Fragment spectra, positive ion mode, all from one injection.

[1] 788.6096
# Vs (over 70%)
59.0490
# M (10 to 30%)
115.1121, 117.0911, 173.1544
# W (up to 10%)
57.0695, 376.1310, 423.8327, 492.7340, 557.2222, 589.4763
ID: Ion C40H86NO13+, likely [M+NH4]+ of C40H82O13; structure open. Likely class: Organooxygen compounds. Estimated probability 0.86. RT = 1250 s.
Chance of each structure for C40H82O13 [M+NH4]+: CCCCOCC(C)OCC(C)OCC(C)OCC(C)OCC(C)OCC(C)OCC(C)OCC(C)OCC(C)OCC(C)OCC(C)OCC(C)O (40%); CCCCOC(C)COC(C)COC(C)COC(C)COC(C)COC(C)COC(C)COC(C)COC(C)COC(C)COC(C)COC(C)CO (26%); something else (34%)
Annotated peaks: 57.0695 C4H9+; 59.0490 C3H7O+; 115.1121 C7H15O+; 117.0911 C6H13O2+; 173.1544 C10H21O2+

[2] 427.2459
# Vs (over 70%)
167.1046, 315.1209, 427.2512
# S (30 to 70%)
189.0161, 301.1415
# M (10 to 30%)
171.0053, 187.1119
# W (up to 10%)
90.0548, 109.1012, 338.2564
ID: Fragments with one fitting formula: 109.1012 C8H13+, 90.0548 C3H8NO2+. Candidate ion formulas, none certain: C24H36NaO5+ 0.17. RT = 1235 s

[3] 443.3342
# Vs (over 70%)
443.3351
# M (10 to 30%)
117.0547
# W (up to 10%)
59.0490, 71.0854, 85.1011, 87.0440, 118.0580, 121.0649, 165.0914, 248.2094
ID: Ion formula probably C23H48NaO6+. Another ion of the same compound would help confirm this. Estimated probability 0.60. RT = 1224 s.
Annotated peaks: 59.0490 C3H7O+; 71.0854 C5H11+; 85.1011 C6H13+; 87.0440 C4H7O2+; 117.0547 C5H9O3+; 121.0649 C8H9O+; 165.0914 C10H13O2+; 443.3351 C23H48NaO6+ (precursor)

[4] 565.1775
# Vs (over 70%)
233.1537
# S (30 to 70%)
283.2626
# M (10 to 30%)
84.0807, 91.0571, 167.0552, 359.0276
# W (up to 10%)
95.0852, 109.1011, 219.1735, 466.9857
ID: Fragments with one fitting formula: 109.1011 C8H13+, 95.0852 C7H11+, 84.0807 C5H10N+. Commonly read as 84.0807 (lysine or pipecolate immonium), though other structures fit. RT = 1269 s

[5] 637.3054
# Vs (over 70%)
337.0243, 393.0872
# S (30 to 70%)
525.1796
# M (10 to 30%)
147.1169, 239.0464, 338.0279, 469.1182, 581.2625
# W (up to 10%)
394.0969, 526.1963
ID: Ion C33H51O8P2+, likely [M+H]+ of C33H50O8P2; structure open. Estimated probability 0.76. RT = 1254 s.
Chance of each structure for C33H50O8P2 [M+H]+: CC(C)(C)c1ccc(OP2(=O)OCC3(CO2)COP(=O)(Oc2ccc(C(C)(C)C)cc2C(C)(C)C)OC3)c(C(C)(C)C)c1 (48%); something else (52%)
Annotated peaks: 147.1169 C11H15+; 239.0464 C11H12O4P+; 337.0243 C11H15O8P2+; 393.0872 C15H23O8P2+; 469.1182 C21H27O8P2+ loss of C12H24; 525.1796 C25H35O8P2+ loss of C8H16

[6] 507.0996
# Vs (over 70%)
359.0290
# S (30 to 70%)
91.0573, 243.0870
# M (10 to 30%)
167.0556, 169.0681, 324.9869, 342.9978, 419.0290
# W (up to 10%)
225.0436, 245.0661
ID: Likely siloxane background ion. Estimated probability 0.95. RT = 1300 s

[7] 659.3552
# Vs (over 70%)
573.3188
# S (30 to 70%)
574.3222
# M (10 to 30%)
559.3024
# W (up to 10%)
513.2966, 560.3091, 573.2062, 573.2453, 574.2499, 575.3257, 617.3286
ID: Ion formula probably C38H52NaO8+. Another ion of the same compound would help confirm this. Estimated probability 0.79. RT = 1262 s.
Annotated peaks: 513.2966 C32H42NaO4+ loss of C6H10O4; 559.3024 C33H44NaO6+ loss of C5H8O2; 573.2453 C32H38NaO8+ loss of C6H14; 573.3188 C34H46NaO6+ loss of C4H6O2

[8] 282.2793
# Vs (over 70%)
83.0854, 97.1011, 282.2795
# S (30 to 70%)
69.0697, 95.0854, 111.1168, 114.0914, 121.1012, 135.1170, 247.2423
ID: A weak lead: FA 18:1 amide, C18H35NO, [M+H]+. Estimated probability 0.52. RT = 1240 s.
Annotated peaks: 69.0697 C5H9+; 83.0854 C6H11+ loss of C12H25NO; 95.0854 C7H11+ loss of C11H25NO; 97.1011 C7H13+ loss of C11H23NO; 111.1168 C8H15+ loss of C10H21NO; 114.0914 C6H12NO+ loss of C12H24; 121.1012 C9H13+ loss of C9H23NO; 135.1170 C10H15+ loss of C8H21NO; 247.2423 C18H31+ loss of H2O + NH3; 282.2795 C18H36NO+ (precursor)

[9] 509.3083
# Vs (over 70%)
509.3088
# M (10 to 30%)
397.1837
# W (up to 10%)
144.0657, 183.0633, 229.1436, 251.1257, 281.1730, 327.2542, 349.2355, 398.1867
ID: Fragments with one fitting formula: 144.0657 C6H10NO3+. RT = 1248 s

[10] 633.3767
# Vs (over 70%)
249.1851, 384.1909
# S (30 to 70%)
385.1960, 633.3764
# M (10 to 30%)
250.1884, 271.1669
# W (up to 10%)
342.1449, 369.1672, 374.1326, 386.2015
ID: Ion formula probably C37H54NaO7+. Estimated probability 0.68. RT = 1278 s.
Annotated peaks: 249.1851 C16H25O2+; 271.1669 C16H24NaO2+; 384.1909 C21H29NaO5+•; 633.3764 C37H54NaO7+ (precursor)

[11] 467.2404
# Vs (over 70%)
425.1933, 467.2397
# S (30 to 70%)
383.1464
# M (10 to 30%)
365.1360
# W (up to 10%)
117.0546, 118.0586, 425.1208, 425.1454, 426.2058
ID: Neutral losses: C3H6 to 425.1933. Fragments with one fitting formula: 117.0546 C5H9O3+. RT = 1266 s

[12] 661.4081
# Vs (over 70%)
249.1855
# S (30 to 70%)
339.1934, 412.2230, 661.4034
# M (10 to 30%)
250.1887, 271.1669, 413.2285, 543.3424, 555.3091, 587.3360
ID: Ion formula probably C39H58NaO7+. Estimated probability 0.68. RT = 1297 s.
Annotated peaks: 249.1855 C16H25O2+; 271.1669 C16H24NaO2+; 339.1934 C20H28NaO3+; 412.2230 C23H33NaO5+•; 413.2285 C23H34NaO5+; 587.3360 C35H48NaO6+ loss of C4H10O; 661.4034 C39H58NaO7+ (precursor)

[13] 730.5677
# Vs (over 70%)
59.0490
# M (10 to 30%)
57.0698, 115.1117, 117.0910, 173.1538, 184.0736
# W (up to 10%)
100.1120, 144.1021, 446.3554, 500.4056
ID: Ion C37H80NO12+, likely [M+NH4]+ of C37H76O12; structure open. Estimated probability 0.87. RT = 1230 s.
Chance of each structure for C37H76O12 [M+NH4]+: CCCCOCC(C)OCC(C)OCC(C)OCC(C)OCC(C)OCC(C)OCC(C)OCC(C)OCC(C)OCC(C)OCC(C)O (35%); CCCCOC(C)COC(C)COC(C)COC(C)COC(C)COC(C)COC(C)COC(C)COC(C)COC(C)COC(C)CO (20%); CCCCOCCCOCCCOCCCOCCCOCCCOCCCOCCCOCCCOCCCOCCCOCCCO (3%); something else (42%)
Annotated peaks: 57.0698 C4H9+; 59.0490 C3H7O+; 115.1117 C7H15O+; 117.0910 C6H13O2+; 173.1538 C10H21O2+; 184.0736 C9H12O4+•

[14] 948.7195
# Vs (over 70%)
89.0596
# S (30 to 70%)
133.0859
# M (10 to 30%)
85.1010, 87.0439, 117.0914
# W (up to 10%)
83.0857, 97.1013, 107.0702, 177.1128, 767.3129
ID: Ion C48H102NO16+, likely [M+NH4]+ of C48H98O16; structure open. Estimated probability 0.86. RT = 1333 s.
Chance of each structure for C48H98O16 [M+NH4]+: CCCCCCCCCCCCCCCCCCOCCOCCOCCOCCOCCOCCOCCOCCOCCOCCOCCOCCOCCOCCOCCO (48%); something else (52%)
Annotated peaks: 83.0857 C6H11+; 85.1010 C6H13+; 87.0439 C4H7O2+; 89.0596 C4H9O2+; 97.1013 C7H13+; 107.0702 C4H11O3+; 117.0914 C6H13O2+; 133.0859 C6H13O3+; 177.1128 C8H17O4+

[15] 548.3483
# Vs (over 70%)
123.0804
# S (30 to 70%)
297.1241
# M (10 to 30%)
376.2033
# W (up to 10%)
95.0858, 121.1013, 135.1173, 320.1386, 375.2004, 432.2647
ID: Candidate ion formulas, none certain: C33H46N3O4+ 0.55. Under C33H46N3O4+: main product ions: 432.2647 C27H34N3O2+, 320.1386 C19H18N3O2+, 297.1241 C17H17N2O3+, 135.1173 C10H15+, 123.0804 C8H11O+, 121.1013 C9H13+, 95.0858 C7H11+. RT = 1259 s

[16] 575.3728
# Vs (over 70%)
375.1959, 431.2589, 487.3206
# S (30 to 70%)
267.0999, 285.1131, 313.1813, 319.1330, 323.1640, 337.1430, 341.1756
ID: Unknown. RT = 1331 s

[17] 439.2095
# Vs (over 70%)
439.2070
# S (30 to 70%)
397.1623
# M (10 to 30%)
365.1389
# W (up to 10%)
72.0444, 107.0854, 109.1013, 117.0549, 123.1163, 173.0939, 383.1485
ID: Ion formula probably C24H32NaO6+. Estimated probability 0.70. RT = 1232 s.
Annotated peaks: 107.0854 C8H11+; 109.1013 C8H13+; 117.0549 C5H9O3+; 123.1163 C9H15+; 173.0939 C10H14NaO+; 397.1623 C21H26NaO6+ loss of C3H6; 439.2070 C24H32NaO6+ (precursor)

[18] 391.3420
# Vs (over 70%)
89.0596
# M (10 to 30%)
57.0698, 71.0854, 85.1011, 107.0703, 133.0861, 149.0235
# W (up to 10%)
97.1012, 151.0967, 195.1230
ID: [M+H]+ of C22H46O5; a weak lead is 2-[2-[2-(2-tetradecoxyethoxy)ethoxy]ethoxy]ethanol, CCCCCCCCCCCCCCOCCOCCOCCOCCO or something close to it. Estimated probability 0.65. RT = 1256 s.
Chance of each structure for C22H46O5 [M+H]+: 2-[2-[2-(2-tetradecoxyethoxy)ethoxy]ethoxy]ethanol, CCCCCCCCCCCCCCOCCOCCOCCOCCO (65%); something else (35%)
Annotated peaks: 57.0698 C4H9+; 71.0854 C5H11+; 85.1011 C6H13+; 107.0703 C4H11O3+; 151.0967 C6H15O4+; 195.1230 C8H19O5+ loss of C14H28

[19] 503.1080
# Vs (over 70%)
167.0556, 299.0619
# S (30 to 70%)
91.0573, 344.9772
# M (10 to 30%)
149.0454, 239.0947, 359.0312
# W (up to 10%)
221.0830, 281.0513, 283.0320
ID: Likely siloxane background ion. Estimated probability 0.95. RT = 1303 s

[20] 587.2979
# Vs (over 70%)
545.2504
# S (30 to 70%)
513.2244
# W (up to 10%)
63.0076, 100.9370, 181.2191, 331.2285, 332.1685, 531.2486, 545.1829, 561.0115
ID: Ion formula probably C34H44NaO7+. Estimated probability 0.74. RT = 1241 s.
Annotated peaks: 513.2244 C30H34NaO6+ loss of C4H10O; 545.2504 C31H38NaO7+ loss of C3H6

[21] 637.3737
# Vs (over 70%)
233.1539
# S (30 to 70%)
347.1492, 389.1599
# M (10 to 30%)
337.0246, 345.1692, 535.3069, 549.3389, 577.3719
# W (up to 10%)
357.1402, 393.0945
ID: Ion formula probably C38H53O8+. Estimated probability 0.81. RT = 1263 s.
Annotated peaks: 233.1539 C15H21O2+; 345.1692 C20H25O5+; 347.1492 C19H23O6+; 389.1599 C21H25O7+; 535.3069 C33H43O6+ loss of C5H10O2

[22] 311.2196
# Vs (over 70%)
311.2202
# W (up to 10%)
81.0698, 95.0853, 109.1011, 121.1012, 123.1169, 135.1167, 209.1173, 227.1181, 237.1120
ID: Ion C16H32NaO4+, likely [M+Na]+ of C16H32O4; structure open. Estimated probability 0.87. RT = 1228 s.
Annotated peaks: 81.0698 C6H9+; 95.0853 C7H11+; 109.1011 C8H13+; 121.1012 C9H13+ loss of C7H19NaO4; 123.1169 C9H15+ loss of C7H17NaO4; 135.1167 C10H15+ loss of C6H17NaO4; 311.2202 C16H32NaO4+ (precursor)

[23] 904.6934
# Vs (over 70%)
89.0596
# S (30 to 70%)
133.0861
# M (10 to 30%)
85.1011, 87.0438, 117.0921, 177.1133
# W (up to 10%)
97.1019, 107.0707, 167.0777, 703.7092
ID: Ion C46H98NO15+, likely [M+NH4]+ of C46H94O15; structure open. Likely class: Organooxygen compounds. Estimated probability 0.86. RT = 1334 s.
Chance of each structure for C46H94O15 [M+NH4]+: CCCCCCCCCCCCCCCCCCOCCOCCOCCOCCOCCOCCOCCOCCOCCOCCOCCOCCOCCOCCO (48%); something else (52%)
Annotated peaks: 85.1011 C6H13+; 87.0438 C4H7O2+; 89.0596 C4H9O2+; 97.1019 C7H13+; 107.0707 C4H11O3+; 133.0861 C6H13O3+

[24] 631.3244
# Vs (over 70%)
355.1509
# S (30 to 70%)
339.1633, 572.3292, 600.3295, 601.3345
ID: Ion formula probably C36H48NaO8+. This scan alone may not settle the call. RT = 1233 s

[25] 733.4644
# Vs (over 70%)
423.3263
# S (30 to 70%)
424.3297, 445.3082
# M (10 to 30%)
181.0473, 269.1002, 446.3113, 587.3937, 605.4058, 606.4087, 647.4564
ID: Ion C43H66NaO8+, likely [M+Na]+ of C43H66O8; structure open. This scan alone may not settle the call. Estimated probability 0.75. RT = 1320 s.
Annotated peaks: 181.0473 C7H10NaO4+; 269.1002 C11H18NaO6+; 423.3263 C29H43O2+; 445.3082 C29H42NaO2+; 605.4058 C35H57O8+ loss of C8H9Na

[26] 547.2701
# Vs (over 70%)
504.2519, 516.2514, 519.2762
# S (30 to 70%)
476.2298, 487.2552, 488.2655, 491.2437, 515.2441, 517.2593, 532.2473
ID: Ion formula probably C34H35N4O3+. Estimated probability 0.56. RT = 1330 s.
Chance of each structure for C34H34N4O3 [M+H]+: C=CC1=C(C)C2=NC1=CC1=NC(=CC3=C(C)C4=C(O)C5(OC)C(=O)CCC6C(=C5C4=N3)NC(=C2)C6C)C(CC)=C1C (26%); C=CC1=C(C)C2=NC1=CC1=NC(=CC3=C(C)C4=C(O)C5(O)C(=O)CCC6C(=C5C4=N3)NC(=C2)C6(C)C)C(CC)=C1C (12%); something else (62%)
Annotated peaks: 491.2437 C31H31N4O2+ loss of C3H4O; 515.2441 C33H31N4O2+ loss of CH4O; 516.2514 C33H32N4O2+•; 517.2593 C33H33N4O2+ loss of CH2O; 519.2762 C33H35N4O2+ loss of CO; 532.2473 C33H32N4O3+•

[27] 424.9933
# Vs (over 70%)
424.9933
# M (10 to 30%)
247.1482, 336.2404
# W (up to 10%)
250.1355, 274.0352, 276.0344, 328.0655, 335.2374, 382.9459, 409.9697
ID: Neutral losses: C3H6 to 382.9459. RT = 1223 s

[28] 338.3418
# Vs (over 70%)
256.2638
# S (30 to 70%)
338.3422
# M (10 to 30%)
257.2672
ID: Likely N-cyclohexylhexadecanamide, CCCCCCCCCCCCCCCC(=O)NC1CCCCC1 or a close isomer (C22H43NO, [M+H]+). Estimated probability 0.75. RT = 1325 s.
Chance of each structure for C22H43NO [M+H]+: N-cyclohexylhexadecanamide, CCCCCCCCCCCCCCCC(=O)NC1CCCCC1 (75%); something else (25%)
Annotated peaks: 256.2638 C16H34NO+ loss of C6H10; 338.3422 C22H44NO+ (precursor)

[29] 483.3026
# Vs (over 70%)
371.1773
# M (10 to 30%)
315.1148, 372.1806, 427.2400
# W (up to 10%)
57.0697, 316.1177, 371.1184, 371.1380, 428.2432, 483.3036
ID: Ion C30H44O3P+, likely [M+H]+ of C30H43O3P; structure open. Likely class: Benzene and substituted derivatives. Estimated probability 0.82. RT = 1326 s.
Chance of each structure for C30H43O3P [M+H]+: CC(C)(C)c1cc2c(c(C(C)(C)C)c1)OP(C=O)Oc1c(cc(C(C)(C)C)cc1C(C)(C)C)C2 (21%); something else (79%)
Annotated peaks: 57.0697 C4H9+; 315.1148 C18H20O3P+ loss of C12H24; 371.1773 C22H28O3P+ loss of C8H16; 427.2400 C26H36O3P+ loss of C4H8; 483.3036 C30H44O3P+ (precursor)

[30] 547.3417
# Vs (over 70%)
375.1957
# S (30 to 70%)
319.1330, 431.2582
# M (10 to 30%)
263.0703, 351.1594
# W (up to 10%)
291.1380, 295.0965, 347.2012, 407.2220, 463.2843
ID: Candidate ion formulas, none certain: C35H47O5+ 0.77. Under C35H47O5+: peaks explained: 463.2843 C30H39O4+, 431.2582 C29H35O3+, 407.2220 C26H31O4+, 375.1957 C25H27O3+, 351.1594 C22H23O4+, 347.2012 C24H27O2+, 319.1330 C21H19O3+, 295.0965 C18H15O4+, 291.1380 C20H19O2+, 263.0703 C17H11O3+. RT = 1270 s

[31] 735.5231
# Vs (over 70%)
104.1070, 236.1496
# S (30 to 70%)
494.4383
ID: Ion formula probably C37H76NaO12+. Another ion of the same compound would help confirm this. RT = 1230 s

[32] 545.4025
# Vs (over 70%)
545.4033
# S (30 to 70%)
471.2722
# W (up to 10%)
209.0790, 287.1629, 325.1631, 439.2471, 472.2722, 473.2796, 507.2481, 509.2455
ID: Ion formula probably C28H58NaO8+. Another ion of the same compound would help confirm this. RT = 1251 s

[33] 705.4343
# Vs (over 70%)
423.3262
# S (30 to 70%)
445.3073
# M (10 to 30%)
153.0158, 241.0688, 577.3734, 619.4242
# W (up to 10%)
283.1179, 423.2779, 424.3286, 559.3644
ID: Unassigned. RT = 1299 s

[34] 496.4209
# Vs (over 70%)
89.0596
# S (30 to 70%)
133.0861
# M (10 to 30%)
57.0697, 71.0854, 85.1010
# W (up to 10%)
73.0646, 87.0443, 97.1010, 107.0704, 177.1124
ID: [M+NH4]+ of C26H54O7; a weak lead is 3,6,9,12,15,18-Hexaoxadotriacontan-1-ol, CCCCCCCCCCCCCCOCCOCCOCCOCCOCCOCCO or something close to it. Likely class: Organooxygen compounds. Estimated probability 0.58. RT = 1252 s.
Chance of each structure for C26H54O7 [M+NH4]+: 3,6,9,12,15,18-Hexaoxadotriacontan-1-ol, CCCCCCCCCCCCCCOCCOCCOCCOCCOCCOCCO (58%); something else (42%)
Annotated peaks: 57.0697 C4H9+; 71.0854 C5H11+; 73.0646 C4H9O+; 85.1010 C6H13+; 107.0704 C4H11O3+

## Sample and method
Source given for the study: environmental samples
Acquired on: Q Exactive
Preparation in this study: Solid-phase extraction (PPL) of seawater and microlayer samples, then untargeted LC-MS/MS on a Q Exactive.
Setting: seaspray mesocosm
Material: total organic matter
Extract: solid-phase extraction (PPL)
Dataset: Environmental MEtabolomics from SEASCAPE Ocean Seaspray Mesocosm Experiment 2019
